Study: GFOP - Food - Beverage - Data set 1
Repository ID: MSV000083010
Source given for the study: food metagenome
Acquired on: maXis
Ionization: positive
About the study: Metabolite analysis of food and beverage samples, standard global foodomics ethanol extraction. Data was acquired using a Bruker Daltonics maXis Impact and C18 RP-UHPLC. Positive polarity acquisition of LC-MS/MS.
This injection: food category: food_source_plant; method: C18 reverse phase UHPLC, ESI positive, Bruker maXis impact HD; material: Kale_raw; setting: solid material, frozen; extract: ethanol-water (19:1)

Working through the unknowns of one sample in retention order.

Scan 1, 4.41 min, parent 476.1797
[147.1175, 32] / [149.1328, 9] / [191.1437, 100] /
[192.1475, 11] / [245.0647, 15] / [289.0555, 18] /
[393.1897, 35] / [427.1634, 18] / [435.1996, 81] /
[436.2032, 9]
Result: Small ions: 149.1328 C11H17+, 147.1175 C11H15+.

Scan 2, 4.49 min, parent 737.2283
[127.0383, 4] / [147.0428, 4] / [175.0397, 10] <C10H7O3+> /
[207.0658, 100] <C11H11O4+> / [208.0691, 13] / [351.1115, 7] /
[369.1193, 8] <C17H21O9+>
Result: C34H41O18+; most likely C34H42O19 as [M+H-H2O]+. No structure assigned. Class: Cinnamic acids and derivatives.
Candidates for C34H42O19 [M+H-H2O]+, with the chance of each: 1,2-Disinapoylgentiobiose, COc1cc(C=CC(=O)OC2OC(COC3OC(CO)C(O)C(O)C3O)C(O)C(O)C2OC(=O)C=Cc2cc(OC)c(O)c(OC)c2)cc(OC)c1O (0.06) | 3',6-Disinapoylsucrose, COc1cc(C=CC(=O)OCC2OC(OC3(CO)OC(CO)C(O)C3OC(=O)C=Cc3cc(OC)c(O)c(OC)c3)C(O)C(O)C2O)cc(OC)c1O (0.06) | COc1cc(C=CC(=O)OCC2OC(CO)(OC3OC(CO)C(O)C(OC(=O)C=Cc4cc(OC)c(O)c(OC)c4)C3O)C(O)C2O)cc(OC)c1O (0.03) | something else (0.85)

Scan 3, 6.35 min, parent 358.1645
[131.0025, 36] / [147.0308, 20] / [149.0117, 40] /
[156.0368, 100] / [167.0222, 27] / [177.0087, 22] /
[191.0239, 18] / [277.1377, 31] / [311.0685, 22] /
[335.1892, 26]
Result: No annotation.

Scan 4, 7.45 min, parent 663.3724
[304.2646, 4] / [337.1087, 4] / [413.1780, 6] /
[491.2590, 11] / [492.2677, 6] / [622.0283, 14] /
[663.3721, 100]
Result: Best ion formula, uncertain: C34H56NaO11+. This spectrum alone may not be enough to confirm it.

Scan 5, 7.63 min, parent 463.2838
[95.0854, 10] <C7H11+> / [98.9838, 19] <H4O4P+> / [107.0849, 7] <C8H11+> /
[109.1024, 7] <C8H13+> / [127.0136, 18] / [155.0105, 23] <C3H8O5P+> /
[183.0422, 30] <C5H12O5P+> / [263.2413, 7] / [337.2743, 100] <C21H37O3+> /
[338.2762, 19]
Result: Tentatively CCCCCC=CCC=CCCCCCCCC(=O)OCC(O)COP(=O)(O)OCC or a related isomer (C23H43O7P, [M+H]+). Class: Glycerophospholipids.
Candidates for C23H43O7P [M+H]+, with the chance of each: CCCCCC=CCC=CCCCCCCCC(=O)OCC(O)COP(=O)(O)OCC (0.41) | CCCCCC=CCC=CCCCCCCCC(=O)OC(CO)COP(=O)(O)OCC (in silico) (0.05) | something else (0.54)

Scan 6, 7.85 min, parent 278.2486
[95.0476, 18] / [96.0445, 17] <C5H6NO+> / [98.0615, 10] /
[107.0874, 9] / [111.0687, 9] / [124.0753, 12] <C7H10NO+> /
[152.1079, 100] <C9H14NO+> / [167.1320, 75] / [168.1356, 13] /
[278.2478, 71] <C18H32NO+ precursor>
Result: Tentatively the lipid FA 14:3 amide of isobutylamine (C18H31NO, [M+H]+). A better scan would help confirm this.

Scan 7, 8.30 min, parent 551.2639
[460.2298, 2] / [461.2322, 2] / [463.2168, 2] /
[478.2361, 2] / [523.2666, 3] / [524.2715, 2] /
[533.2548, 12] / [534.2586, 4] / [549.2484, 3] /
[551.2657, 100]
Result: Precursor loses H2O to 533.2548.

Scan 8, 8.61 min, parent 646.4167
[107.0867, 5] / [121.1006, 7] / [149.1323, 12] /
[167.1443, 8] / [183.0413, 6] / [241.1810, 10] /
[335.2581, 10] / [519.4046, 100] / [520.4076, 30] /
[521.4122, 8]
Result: Small ions: 167.1443 C11H19O+, 149.1323 C11H17+, 107.0867 C8H11+.

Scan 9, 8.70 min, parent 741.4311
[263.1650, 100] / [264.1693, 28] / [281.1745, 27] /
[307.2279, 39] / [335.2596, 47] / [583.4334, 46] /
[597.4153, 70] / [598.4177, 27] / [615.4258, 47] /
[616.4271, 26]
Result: Unknown.

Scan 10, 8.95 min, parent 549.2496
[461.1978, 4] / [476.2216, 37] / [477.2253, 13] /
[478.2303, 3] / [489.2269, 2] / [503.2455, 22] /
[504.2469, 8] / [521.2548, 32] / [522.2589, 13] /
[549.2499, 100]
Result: Precursor loses CO to 521.2548, CH2O2 to 503.2455.

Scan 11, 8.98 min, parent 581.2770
[449.2291, 6] / [476.2260, 6] <C32H30NO3+> / [521.2643, 6] /
[537.2888, 6] <C33H37N4O3+> / [549.2523, 61] <C33H33N4O4+> / [550.2535, 30] /
[551.2599, 7] / [553.2725, 8] / [579.3599, 6] /
[581.2750, 100] <C34H37N4O5+ precursor>
Result: C34H37N4O5+; most likely C34H36N4O5 as [M+H]+. No structure assigned. Class: Tetrapyrroles and derivatives. A better scan would help confirm this.

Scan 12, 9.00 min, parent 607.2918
[447.2175, 1] / [460.2253, 1] <C27H30N3O4+> / [461.2328, 1] /
[533.2554, 11] <C33H33N4O3+> / [534.2589, 5] / [535.2701, 8] <C33H35N4O3+> /
[536.2723, 3] / [537.2761, 1] / [579.2950, 1] <C35H39N4O4+> /
[607.2916, 100] <C36H39N4O5+ precursor>
Result: Best ion formula, uncertain: C36H39N4O5+. This ion alone may not settle the call.

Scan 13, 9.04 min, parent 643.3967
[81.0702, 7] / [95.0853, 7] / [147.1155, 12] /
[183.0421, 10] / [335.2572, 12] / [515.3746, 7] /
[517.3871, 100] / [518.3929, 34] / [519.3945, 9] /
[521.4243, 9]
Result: Small ions: 95.0853 C7H11+, 81.0702 C6H9+.

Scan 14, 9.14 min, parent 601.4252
[145.1018, 15] <C11H13+> / [151.0753, 11] <C9H11O2+> / [165.0918, 53] <C10H13O2+> /
[181.1225, 10] <C11H17O2+> / [203.1437, 24] <C14H19O+> / [221.1540, 100] <C14H21O2+> /
[222.1569, 14] / [340.2404, 16] <C23H32O2+•> / [352.2402, 10] /
[440.2924, 10] <C28H40O4+•>
Result: Best ion formula, uncertain: C40H57O4+.

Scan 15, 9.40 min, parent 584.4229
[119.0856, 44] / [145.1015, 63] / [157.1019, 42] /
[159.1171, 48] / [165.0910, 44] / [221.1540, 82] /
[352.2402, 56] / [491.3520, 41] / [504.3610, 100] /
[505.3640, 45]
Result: Best ion formula, uncertain: C40H55O3+. The selected precursor is its M+1 isotope peak.

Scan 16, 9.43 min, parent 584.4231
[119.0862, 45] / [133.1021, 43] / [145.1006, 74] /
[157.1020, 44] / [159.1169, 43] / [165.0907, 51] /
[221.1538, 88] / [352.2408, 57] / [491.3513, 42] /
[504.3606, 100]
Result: Small ions: 159.1169 C12H15+, 157.1020 C12H13+, 133.1021 C10H13+, 119.0862 C9H11+.

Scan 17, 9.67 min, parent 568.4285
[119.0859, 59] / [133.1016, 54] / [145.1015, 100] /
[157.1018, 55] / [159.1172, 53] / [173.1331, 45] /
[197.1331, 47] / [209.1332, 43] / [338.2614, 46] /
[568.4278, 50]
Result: Small ions: 173.1331 C13H17+, 159.1172 C12H15+, 157.1018 C12H13+, 145.1015 C11H13+, 133.1016 C10H13+, 119.0859 C9H11+. Tentative formulas, best first: C36H59NO2P+ 0.13.

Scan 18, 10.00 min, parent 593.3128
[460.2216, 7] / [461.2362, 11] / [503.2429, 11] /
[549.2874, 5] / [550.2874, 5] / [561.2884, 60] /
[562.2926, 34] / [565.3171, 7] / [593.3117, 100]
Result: Precursor loses CO to 565.3171, CH4O to 561.2884.

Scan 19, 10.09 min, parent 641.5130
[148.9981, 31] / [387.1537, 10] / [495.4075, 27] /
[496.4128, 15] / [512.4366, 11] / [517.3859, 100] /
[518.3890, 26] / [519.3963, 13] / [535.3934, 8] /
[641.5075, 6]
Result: The ion is C41H69O5+. A better scan would help confirm this.

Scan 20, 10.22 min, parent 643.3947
[148.9983, 40] <C2H7NaO4P+> / [461.2627, 7] <C21H43NaO7P+> / [495.4068, 16] <C30H55O5+> /
[496.4091, 6] / [517.3879, 100] <C30H54NaO5+> / [518.3917, 33] /
[519.4030, 23] <C30H56NaO5+> / [520.4114, 7] / [535.3970, 10] <C30H56NaO6+> /
[643.3942, 68] <C32H61NaO9P+ precursor>
Result: Best ion formula, uncertain: C32H61NaO9P+.

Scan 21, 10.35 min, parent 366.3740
[83.0896, 15] / [144.1380, 100] <C8H18NO+> / [366.3765, 20] <C24H48NO+ precursor>
Result: C24H48NO+; most likely C24H47NO as [M+H]+. No structure assigned. A better scan would help confirm this.

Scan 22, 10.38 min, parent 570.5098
[262.2536, 94] <C18H32N+> / [263.2474, 21] / [272.2592, 15] <C16H34NO2+> /
[280.2641, 100] <C18H34NO+> / [281.2668, 19] / [298.2746, 56] <C18H36NO2+> /
[299.2784, 15] / [534.4902, 28] <C34H64NO3+> / [552.4995, 96] <C34H66NO4+> /
[553.5043, 35]
Result: C34H68NO5+; most likely C34H67NO5 as [M+H]+. No structure assigned.

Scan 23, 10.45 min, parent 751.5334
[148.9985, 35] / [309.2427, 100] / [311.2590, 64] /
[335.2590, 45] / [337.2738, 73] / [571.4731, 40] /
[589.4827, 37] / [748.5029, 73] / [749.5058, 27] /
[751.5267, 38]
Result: Precursor loses C6H10O5 to 589.4827, C6H12O6 to 571.4731.

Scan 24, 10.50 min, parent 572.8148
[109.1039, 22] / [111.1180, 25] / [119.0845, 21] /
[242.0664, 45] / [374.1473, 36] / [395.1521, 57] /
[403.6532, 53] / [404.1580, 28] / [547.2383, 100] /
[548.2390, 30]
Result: Small ions: 111.1180 C8H15+.

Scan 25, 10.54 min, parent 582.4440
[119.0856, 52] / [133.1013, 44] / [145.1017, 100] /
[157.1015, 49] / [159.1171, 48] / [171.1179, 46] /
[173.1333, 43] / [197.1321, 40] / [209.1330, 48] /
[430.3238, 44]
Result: Small ions: 173.1333 C13H17+, 171.1179 C13H15+, 159.1171 C12H15+, 157.1015 C12H13+, 145.1017 C11H13+, 133.1013 C10H13+, 119.0856 C9H11+. Tentative formulas, best first: C37H61NO2P+ 0.11.

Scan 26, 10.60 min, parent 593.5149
[95.0865, 6] <C7H11+> / [109.1006, 6] <C8H13+> / [245.2279, 5] <C18H29+> /
[263.2375, 10] <C18H31O+> / [313.2745, 100] <C19H37O3+> / [314.2783, 24] /
[337.2740, 63] <C21H37O3+> / [338.2773, 13] / [575.5033, 24] <C37H67O4+> /
[576.5073, 9]
Result: Best ion formula, uncertain: C37H69O5+.

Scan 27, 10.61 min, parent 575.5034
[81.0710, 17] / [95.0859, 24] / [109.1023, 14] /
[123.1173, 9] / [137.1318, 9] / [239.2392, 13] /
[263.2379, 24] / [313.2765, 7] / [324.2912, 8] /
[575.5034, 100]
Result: Best ion formula, uncertain: C37H67O4+.

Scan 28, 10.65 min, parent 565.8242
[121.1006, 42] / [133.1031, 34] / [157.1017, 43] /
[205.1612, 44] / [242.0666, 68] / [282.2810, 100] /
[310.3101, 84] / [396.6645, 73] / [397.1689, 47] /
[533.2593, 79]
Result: Small ions: 157.1017 C12H13+.

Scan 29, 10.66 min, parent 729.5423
[183.0450, 12] <C12H7O2+> / [184.0723, 6] / [341.3078, 10] <C21H41O3+> /
[507.4057, 8] <C31H55O5+> / [601.5197, 20] <C39H69O4+> / [602.5253, 10] /
[603.5355, 100] <C39H71O4+> / [604.5394, 27] / [605.5361, 9] /
[727.4681, 8]
Result: Tentatively CCCCCC=CCC=CCCCCCCCC(=O)OC(COC(=O)CCCCCCCCCCCCCCCCC)COP(=O)(O)OCC or a related isomer (C41H77O8P, [M+H]+).
Candidates for C41H77O8P [M+H]+, with the chance of each: CCCCCC=CCC=CCCCCCCCC(=O)OC(COC(=O)CCCCCCCCCCCCCCCCC)COP(=O)(O)OCC (0.61) | something else (0.39)

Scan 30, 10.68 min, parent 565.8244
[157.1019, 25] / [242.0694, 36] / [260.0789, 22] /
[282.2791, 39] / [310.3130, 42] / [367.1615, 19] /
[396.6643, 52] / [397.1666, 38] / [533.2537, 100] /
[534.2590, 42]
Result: Small ions: 157.1019 C12H13+.

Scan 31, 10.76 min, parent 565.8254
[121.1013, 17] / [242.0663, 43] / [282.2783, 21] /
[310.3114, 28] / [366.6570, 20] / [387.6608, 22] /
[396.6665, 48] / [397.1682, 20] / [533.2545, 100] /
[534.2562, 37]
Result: Small ions: 121.1013 C9H13+.

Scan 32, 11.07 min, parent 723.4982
[109.1029, 10] / [123.1167, 8] <C9H15+> / [148.9970, 35] <C2H7NaO4P+> /
[335.2619, 11] / [337.2777, 10] / [597.4844, 100] /
[598.4896, 45] / [599.4984, 13] / [601.5201, 9] <C37H70NaO4+> /
[723.5037, 25] <C39H73NaO8P+ precursor>
Result: Tentatively 1-palmitoyl-2-linoleoyl-glycero-3-phosphoethanol, CCCCCC=CCC=CCCCCCCCC(=O)OC(COC(=O)CCCCCCCCCCCCCCC)COP(=O)(O)OCC or a related isomer (C39H73O8P, [M+Na]+). A better scan would help confirm this.
Candidates for C39H73O8P [M+Na]+, with the chance of each: 1-palmitoyl-2-linoleoyl-glycero-3-phosphoethanol, CCCCCC=CCC=CCCCCCCCC(=O)OC(COC(=O)CCCCCCCCCCCCCCC)COP(=O)(O)OCC (0.09) | CCCCC=CCC=CCCCCCCCC(=O)OC(COC(=O)CCCCCCCCCCCCCCCC)COP(=O)(O)OCC (0.07) | CCCCCC=CCC=CCCCCCCCC(=O)OC(COC(=O)C(C)CCCCCCCCCCCCC)COP(=O)(O)OCC (0.06) | CCCC=CCC=CCCCCCCCC(=O)OC(COC(=O)CCCCCCCCCCCCCCCCC)COP(=O)(O)OCC (0.05) | CCCCCC=CCC=CCCCCCCCCCC(=O)OC(COC(=O)CCCCCCCCCCCCC)COP(=O)(O)OCC (0.04) | something else (0.69)

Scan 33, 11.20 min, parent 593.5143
[109.1021, 10] <C8H13+> / [263.2377, 10] <C18H31O+> / [311.2576, 24] <C19H35O3+> /
[313.2744, 100] <C19H37O3+> / [314.2780, 19] / [337.2739, 58] <C21H37O3+> /
[338.2767, 10] / [339.2898, 21] <C21H39O3+> / [575.5028, 28] <C37H67O4+> /
[576.5026, 12]
Result: Best ion formula, uncertain: C37H69O5+.

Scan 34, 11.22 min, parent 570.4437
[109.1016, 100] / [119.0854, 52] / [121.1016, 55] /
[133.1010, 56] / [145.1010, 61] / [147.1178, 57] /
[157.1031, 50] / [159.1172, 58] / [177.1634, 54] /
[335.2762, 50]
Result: Small ions: 159.1172 C12H15+, 147.1178 C11H15+, 145.1010 C11H13+, 133.1010 C10H13+, 121.1016 C9H13+, 119.0854 C9H11+, 109.1016 C8H13+.
